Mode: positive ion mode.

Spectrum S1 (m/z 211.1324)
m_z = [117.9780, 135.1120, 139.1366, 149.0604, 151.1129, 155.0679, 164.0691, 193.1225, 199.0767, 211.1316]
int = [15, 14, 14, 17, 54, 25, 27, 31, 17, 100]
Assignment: Ion formula C12H19O3+; adduct and structure open. It comes off at 2.2 min.

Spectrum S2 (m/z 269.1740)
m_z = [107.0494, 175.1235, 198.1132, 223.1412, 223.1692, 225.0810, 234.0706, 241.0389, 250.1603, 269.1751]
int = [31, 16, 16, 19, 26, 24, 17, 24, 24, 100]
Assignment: Best ion formula, uncertain: C15H25O4+. Some main peaks are unassigned, so the spectrum may be mixed. It comes off at 2.2 min.

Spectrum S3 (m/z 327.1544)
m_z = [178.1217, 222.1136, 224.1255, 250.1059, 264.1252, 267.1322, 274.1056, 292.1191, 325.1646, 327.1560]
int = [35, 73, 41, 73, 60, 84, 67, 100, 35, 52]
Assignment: Best ion formula, uncertain: C15H23N2O6+. Estimated probability 0.52. It comes off at 2.3 min.
Fragment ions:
  178.1217 C11H16NO+
  222.1136 C12H16NO3+
  250.1059 C13H16NO4+ (C2H7NO2 lost)
  267.1322 C13H19N2O4+ (C2H4O2 lost)
  274.1056 C15H16NO4+ (2 H2O + NH3 lost)
  292.1191 C15H18NO5+ (H2O + NH3 lost)
  327.1560 C15H23N2O6+ (precursor)

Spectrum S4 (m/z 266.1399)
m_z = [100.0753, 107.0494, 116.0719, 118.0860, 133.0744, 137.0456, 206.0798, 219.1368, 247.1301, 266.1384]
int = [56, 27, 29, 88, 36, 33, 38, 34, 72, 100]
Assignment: Best ion formula, uncertain: C14H20NO4+. It comes off at 2.3 min.

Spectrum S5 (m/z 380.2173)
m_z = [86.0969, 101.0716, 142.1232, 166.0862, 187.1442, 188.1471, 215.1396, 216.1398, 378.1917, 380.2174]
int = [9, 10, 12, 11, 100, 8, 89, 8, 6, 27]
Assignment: [M+H]+ of C19H29N3O5; a weak lead is Thr-Ile-Phe, CCC(C)C(NC(=O)C(N)C(C)O)C(=O)NC(Cc1ccccc1)C(=O)O or something close to it. Class: Polypeptides. Estimated probability 0.52. It comes off at 2.3 min.
Chance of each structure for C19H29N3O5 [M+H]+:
  Thr-Ile-Phe, CCC(C)C(NC(=O)C(N)C(C)O)C(=O)NC(Cc1ccccc1)C(=O)O 0.44
  Thr-Leu-Phe, CC(C)CC(NC(=O)C(N)C(C)O)C(=O)NC(Cc1ccccc1)C(=O)O 0.07
  none of these 0.49
Fragment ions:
  86.0969 C5H12N+
  101.0716 C4H9N2O+
  142.1232 C8H16NO+
  166.0862 C9H12NO2+
  187.1442 C9H19N2O2+
  215.1396 C10H19N2O3+
  216.1398 C14H18NO+
  380.2174 C19H30N3O5+ (precursor)

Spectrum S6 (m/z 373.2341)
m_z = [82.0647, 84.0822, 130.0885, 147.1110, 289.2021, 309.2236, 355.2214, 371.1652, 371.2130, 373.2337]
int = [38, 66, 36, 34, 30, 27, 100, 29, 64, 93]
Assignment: Best ion formula, uncertain: C18H33N2O6+. The call may need more than this one scan. It comes off at 2.3 min.

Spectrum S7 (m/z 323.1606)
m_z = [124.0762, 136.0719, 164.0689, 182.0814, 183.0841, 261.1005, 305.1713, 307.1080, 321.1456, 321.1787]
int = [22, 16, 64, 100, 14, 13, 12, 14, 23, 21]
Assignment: Likely formula C16H22N2O5 ([M+H]+, ion C16H23N2O5+). Estimated probability 0.82. It comes off at 2.3 min.
Fragment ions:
  124.0762 C7H10NO+
  182.0814 C9H12NO3+
  261.1005 C14H15NO4+•

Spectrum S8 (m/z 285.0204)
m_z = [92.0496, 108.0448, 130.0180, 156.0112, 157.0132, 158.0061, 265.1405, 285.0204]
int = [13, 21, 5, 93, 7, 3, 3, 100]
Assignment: [M+H]+ of C10H9ClN4O2S; best candidate, uncertain: Sulfachloropyridazine, Nc1ccc(S(=O)(=O)Nc2ccc(Cl)nn2)cc1. Estimated probability 0.65. It comes off at 2.4 min.
Chance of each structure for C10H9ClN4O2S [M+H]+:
  Sulfachloropyridazine, Nc1ccc(S(=O)(=O)Nc2ccc(Cl)nn2)cc1 0.65
  Sulfaclozine, Nc1ccc(S(=O)(=O)Nc2cncc(Cl)n2)cc1 0.04
  none of these 0.31
Fragment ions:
  92.0496 C6H6N+
  108.0448 C6H6NO+
  156.0112 C6H6NO2S+
  285.0204 C10H10ClN4O2S+ (precursor)

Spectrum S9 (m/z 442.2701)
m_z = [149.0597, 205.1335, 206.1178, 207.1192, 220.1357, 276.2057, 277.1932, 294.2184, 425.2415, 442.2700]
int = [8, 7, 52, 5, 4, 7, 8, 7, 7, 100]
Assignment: Likely formula C25H35N3O4 ([M+H]+, ion C25H36N3O4+). Class: Phenols. Estimated probability 0.85. It comes off at 2.4 min.
Chance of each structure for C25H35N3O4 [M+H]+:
  NCCCCN(CCCNC(=O)CCc1ccc(O)cc1)C(=O)CCc1ccc(O)cc1 (in silico) 0.11
  O=C(CCc1ccc(O)cc1)NCCCCNCCCNC(=O)CCc1ccc(O)cc1 (in silico) 0.05
  none of these 0.84
Fragment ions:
  149.0597 C9H9O2+
  205.1335 C12H17N2O+
  206.1178 C12H16NO2+
  276.2057 C16H26N3O+
  294.2184 C16H28N3O2+
  425.2415 C25H33N2O4+ (NH3 lost)
  442.2700 C25H36N3O4+ (precursor)

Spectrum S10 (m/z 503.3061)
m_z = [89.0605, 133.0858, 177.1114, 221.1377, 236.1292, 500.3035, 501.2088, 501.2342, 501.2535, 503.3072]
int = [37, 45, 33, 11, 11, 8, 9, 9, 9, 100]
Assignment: Likely undecaethylene glycol, OCCOCCOCCOCCOCCOCCOCCOCCOCCOCCOCCO (C22H46O12, [M+H]+). Estimated probability 0.83. It comes off at 2.4 min.
Chance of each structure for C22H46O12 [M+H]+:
  undecaethylene glycol, OCCOCCOCCOCCOCCOCCOCCOCCOCCOCCOCCO 0.83
  none of these 0.17
Fragment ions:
  89.0605 C4H9O2+ (piece *CCOCCO)
  133.0858 C6H13O3+ (piece *CCOCCOCCO)
  177.1114 C8H17O4+ (piece *CCOCCOCCOCCO)
  221.1377 C10H21O5+ (piece *CCOCCOCCOCCOCCO)
  503.3072 C22H47O12+ (precursor)

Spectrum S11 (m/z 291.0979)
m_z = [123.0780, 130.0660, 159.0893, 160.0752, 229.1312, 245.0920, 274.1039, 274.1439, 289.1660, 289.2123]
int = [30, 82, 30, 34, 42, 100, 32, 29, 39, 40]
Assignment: Best ion formula, uncertain: C14H15N2O5+. It comes off at 2.4 min.

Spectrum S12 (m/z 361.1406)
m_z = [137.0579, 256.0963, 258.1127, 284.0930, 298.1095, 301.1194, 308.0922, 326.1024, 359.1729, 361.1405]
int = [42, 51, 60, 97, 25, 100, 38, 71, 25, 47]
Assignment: Formula candidates: C18H21N2O6+ 0.72. Top candidate: [M+H]+ of C18H20N2O6. Under C18H21N2O6+: assigned ions: 326.1024 C18H16NO5+, 308.0922 C18H14NO4+, 301.1194 C16H17N2O4+, 298.1095 C17H16NO4+, 284.0930 C16H14NO4+, 258.1127 C15H16NO3+, 256.0963 C15H14NO3+. Neutral losses: H2O + NH3 to 326.1024, C2H4O2 to 301.1194. It comes off at 2.4 min.

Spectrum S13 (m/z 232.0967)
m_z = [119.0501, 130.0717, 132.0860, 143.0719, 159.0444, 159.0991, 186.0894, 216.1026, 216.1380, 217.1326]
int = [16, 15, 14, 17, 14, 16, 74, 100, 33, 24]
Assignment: Likely formula C13H13NO3 ([M+H]+, ion C13H14NO3+). It comes off at 2.4 min.

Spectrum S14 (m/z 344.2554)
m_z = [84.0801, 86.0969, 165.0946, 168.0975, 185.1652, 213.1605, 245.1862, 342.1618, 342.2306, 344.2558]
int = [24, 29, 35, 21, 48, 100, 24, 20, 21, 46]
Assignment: Likely formula C17H33N3O4 ([M+H]+, ion C17H34N3O4+). A better scan would help confirm this. Estimated probability 0.89. It comes off at 2.4 min.
Fragment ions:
  84.0801 C5H10N+
  86.0969 C5H12N+
  168.0975 C4H14N3O4+
  185.1652 C10H21N2O+
  213.1605 C11H21N2O2+
  245.1862 C12H25N2O3+ (C5H9NO lost)
  344.2558 C17H34N3O4+ (precursor)

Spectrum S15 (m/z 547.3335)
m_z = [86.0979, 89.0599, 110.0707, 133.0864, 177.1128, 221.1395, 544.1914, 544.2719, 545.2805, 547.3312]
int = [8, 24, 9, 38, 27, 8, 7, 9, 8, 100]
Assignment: By mass alone: 89.0599 C4H9O2+. It comes off at 2.5 min.

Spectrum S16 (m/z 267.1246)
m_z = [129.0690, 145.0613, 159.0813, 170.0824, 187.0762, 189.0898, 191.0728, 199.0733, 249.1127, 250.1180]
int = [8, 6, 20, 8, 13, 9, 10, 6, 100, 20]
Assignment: Best ion formula, uncertain: C14H19O5+. Estimated probability 0.63. It comes off at 2.5 min.
Fragment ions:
  129.0690 C10H9+
  159.0813 C11H11O+
  187.0762 C12H11O2+ (C2H8O3 lost)
  189.0898 C12H13O2+ (C2H6O3 lost)
  249.1127 C14H17O4+ (H2O lost)

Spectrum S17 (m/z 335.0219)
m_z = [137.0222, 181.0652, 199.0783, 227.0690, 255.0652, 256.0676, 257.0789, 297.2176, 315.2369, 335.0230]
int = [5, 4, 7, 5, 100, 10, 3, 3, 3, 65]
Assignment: Best ion formula, uncertain: C15H11O7S+. A better scan would help confirm this. Estimated probability 0.71. It comes off at 2.6 min.
Fragment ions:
  137.0222 C7H5O3+
  227.0690 C14H11O3+
  255.0652 C15H11O4+ (SO3 lost)
  335.0230 C15H11O7S+ (precursor)

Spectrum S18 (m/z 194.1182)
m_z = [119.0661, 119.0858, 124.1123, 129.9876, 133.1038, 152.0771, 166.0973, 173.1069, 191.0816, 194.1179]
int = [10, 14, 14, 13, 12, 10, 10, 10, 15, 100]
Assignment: Likely formula C11H15NO2 ([M+H]+, ion C11H16NO2+). It comes off at 2.6 min.

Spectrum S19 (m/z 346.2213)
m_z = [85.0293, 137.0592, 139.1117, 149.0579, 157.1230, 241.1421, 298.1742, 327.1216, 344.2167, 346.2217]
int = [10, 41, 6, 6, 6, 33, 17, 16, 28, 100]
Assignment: Best ion formula, uncertain: C17H32NO6+. The call may need more than this one scan. It comes off at 2.6 min.

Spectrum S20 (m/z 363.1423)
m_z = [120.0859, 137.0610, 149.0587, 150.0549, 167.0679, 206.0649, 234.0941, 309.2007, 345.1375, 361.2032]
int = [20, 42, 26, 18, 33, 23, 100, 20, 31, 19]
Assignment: By mass alone: 137.0610 C8H9O2+. It comes off at 2.6 min.

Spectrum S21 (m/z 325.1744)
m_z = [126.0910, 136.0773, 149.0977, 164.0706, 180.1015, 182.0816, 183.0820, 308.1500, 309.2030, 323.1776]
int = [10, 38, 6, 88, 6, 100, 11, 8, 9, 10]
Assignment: Best ion formula, uncertain: C16H25N2O5+. The call may need more than this one scan. Estimated probability 0.51. It comes off at 2.6 min.
Fragment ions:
  126.0910 C7H12NO+
  164.0706 C9H10NO2+
  180.1015 C10H14NO2+
  182.0816 C9H12NO3+
  308.1500 C16H22NO5+ (NH3 lost)

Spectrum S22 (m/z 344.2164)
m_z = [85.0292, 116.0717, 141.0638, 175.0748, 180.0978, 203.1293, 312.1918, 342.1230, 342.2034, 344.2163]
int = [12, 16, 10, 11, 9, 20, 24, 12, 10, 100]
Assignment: Formula candidates: C16H30N3O5+ 0.11. By mass alone: 116.0717 C5H10NO2+, 85.0292 C4H5O2+. It comes off at 2.7 min.

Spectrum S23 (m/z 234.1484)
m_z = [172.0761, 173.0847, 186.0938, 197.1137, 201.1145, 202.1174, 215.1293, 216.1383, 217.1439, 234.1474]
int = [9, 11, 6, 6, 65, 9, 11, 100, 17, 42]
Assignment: Ion formula C14H20NO2+; adduct and structure open. A better scan would help confirm this. Estimated probability 0.96. It comes off at 2.7 min.
Fragment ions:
  172.0761 C11H10NO+ (C3H10O lost)
  173.0847 C11H11NO+•
  201.1145 C13H15NO+•
  215.1293 C14H17NO+•
  216.1383 C14H18NO+ (H2O lost)
  234.1474 C14H20NO2+ (precursor)

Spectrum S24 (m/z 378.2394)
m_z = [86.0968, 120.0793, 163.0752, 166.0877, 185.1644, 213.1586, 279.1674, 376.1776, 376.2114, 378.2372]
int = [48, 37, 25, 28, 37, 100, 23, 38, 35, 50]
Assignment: Best ion formula, uncertain: C20H32N3O4+. Estimated probability 0.82. It comes off at 2.7 min.
Chance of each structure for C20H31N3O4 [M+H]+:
  Val-Ile-Phe, CCC(C)C(NC(=O)C(N)C(C)C)C(=O)NC(Cc1ccccc1)C(=O)O 0.08
  Leu-Val-Phe, CC(C)CC(N)C(=O)NC(C(=O)NC(Cc1ccccc1)C(=O)O)C(C)C 0.05
  Ile-Val-Phe, CCC(C)C(N)C(=O)NC(C(=O)NC(Cc1ccccc1)C(=O)O)C(C)C 0.05
  Val-Leu-Phe, CC(C)CC(NC(=O)C(N)C(C)C)C(=O)NC(Cc1ccccc1)C(=O)O 0.04
  none of these 0.78
Fragment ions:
  86.0968 C5H12N+
  163.0752 C10H11O2+
  185.1644 C10H21N2O+
  213.1586 C11H21N2O2+
  378.2372 C20H32N3O4+ (precursor)

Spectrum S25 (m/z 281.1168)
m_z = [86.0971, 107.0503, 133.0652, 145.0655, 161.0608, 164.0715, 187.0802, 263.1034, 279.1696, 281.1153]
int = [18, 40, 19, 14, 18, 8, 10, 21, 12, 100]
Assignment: By mass alone: 107.0503 C7H7O+, 86.0971 C5H12N+. It comes off at 2.8 min.

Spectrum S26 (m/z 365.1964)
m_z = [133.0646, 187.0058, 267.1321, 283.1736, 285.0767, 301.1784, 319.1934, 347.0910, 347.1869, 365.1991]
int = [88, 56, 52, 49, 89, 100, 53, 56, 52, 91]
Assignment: Likely formula C20H28O6 ([M+H]+, ion C20H29O6+). It comes off at 2.8 min.

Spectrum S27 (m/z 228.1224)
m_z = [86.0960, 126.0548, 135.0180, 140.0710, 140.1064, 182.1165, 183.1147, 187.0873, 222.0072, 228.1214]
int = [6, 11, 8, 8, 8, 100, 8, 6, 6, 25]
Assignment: Likely formula C11H17NO4 ([M+H]+, ion C11H18NO4+). Class: Carboxylic acids and derivatives. Estimated probability 0.73. It comes off at 2.8 min.
Fragment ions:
  86.0960 C5H12N+
  126.0548 C6H8NO2+
  140.0710 C7H10NO2+ (C4H8O2 lost)
  140.1064 C8H14NO+ (C3H4O3 lost)
  182.1165 C10H16NO2+ (CH2O2 lost)
  228.1214 C11H18NO4+ (precursor)

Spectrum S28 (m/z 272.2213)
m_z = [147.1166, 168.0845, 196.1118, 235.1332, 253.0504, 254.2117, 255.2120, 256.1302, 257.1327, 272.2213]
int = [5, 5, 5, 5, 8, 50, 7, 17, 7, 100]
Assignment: Best ion formula, uncertain: C15H30NO3+. Estimated probability 0.87. It comes off at 2.8 min.
Fragment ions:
  147.1166 C11H15+
  254.2117 C15H28NO2+ (H2O lost)
  272.2213 C15H30NO3+ (precursor)

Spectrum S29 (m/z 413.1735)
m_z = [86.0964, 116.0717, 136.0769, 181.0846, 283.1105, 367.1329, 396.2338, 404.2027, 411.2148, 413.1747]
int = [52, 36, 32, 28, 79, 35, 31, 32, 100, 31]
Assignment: Likely formula C19H28N2O6S ([M+H]+, ion C19H29N2O6S+). A better scan would help confirm this. Estimated probability 0.91. It comes off at 2.8 min.
Chance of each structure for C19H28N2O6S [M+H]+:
  CC(C)(CO)C(O)C(=O)NCCC(=O)NCCSC(=O)Cc1ccc(O)cc1 (in silico) 0.17
  none of these 0.83
Fragment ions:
  86.0964 C5H12N+
  116.0717 C5H10NO2+
  136.0769 C8H10NO+
  181.0846 C10H13O3+
  283.1105 C13H19N2O3S+
  367.1329 C17H23N2O5S+ (C2H6O lost)
  413.1747 C19H29N2O6S+ (precursor)

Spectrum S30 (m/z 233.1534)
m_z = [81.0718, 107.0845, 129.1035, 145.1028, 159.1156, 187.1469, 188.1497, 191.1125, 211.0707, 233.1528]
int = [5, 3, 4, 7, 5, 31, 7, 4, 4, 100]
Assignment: Formula candidates: C15H21O2+ 0.72. Under C15H21O2+: fragment formulas: 187.1469 C14H19+, 159.1156 C12H15+, 107.0845 C8H11+. Neutral losses: CH2O2 to 187.1469. It comes off at 2.8 min.

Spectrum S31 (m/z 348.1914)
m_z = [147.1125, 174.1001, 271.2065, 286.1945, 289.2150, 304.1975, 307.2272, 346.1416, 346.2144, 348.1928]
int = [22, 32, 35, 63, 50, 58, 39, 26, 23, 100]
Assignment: By mass alone: 147.1125 C6H15N2O2+. It comes off at 2.9 min.

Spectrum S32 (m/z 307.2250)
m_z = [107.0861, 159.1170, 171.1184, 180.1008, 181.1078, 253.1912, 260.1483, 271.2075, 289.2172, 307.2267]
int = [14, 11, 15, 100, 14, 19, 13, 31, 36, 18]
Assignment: Ion formula C19H31O3+; adduct and structure open. A better scan would help confirm this. It comes off at 2.9 min.

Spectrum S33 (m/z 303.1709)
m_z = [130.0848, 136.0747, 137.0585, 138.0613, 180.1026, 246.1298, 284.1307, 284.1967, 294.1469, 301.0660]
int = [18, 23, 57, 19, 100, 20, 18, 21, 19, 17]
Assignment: Likely formula C17H22N2O3 ([M+H]+, ion C17H23N2O3+). It comes off at 2.9 min.

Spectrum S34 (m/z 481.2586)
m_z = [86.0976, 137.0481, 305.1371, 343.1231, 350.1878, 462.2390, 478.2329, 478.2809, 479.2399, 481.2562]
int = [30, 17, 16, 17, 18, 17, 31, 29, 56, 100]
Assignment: By mass alone: 86.0976 C5H12N+. It comes off at 2.9 min.

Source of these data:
Organism: Mus musculus
Acquired on: maXis
Treatment: poly I:C, Streptococcus
Material: cecum
Project: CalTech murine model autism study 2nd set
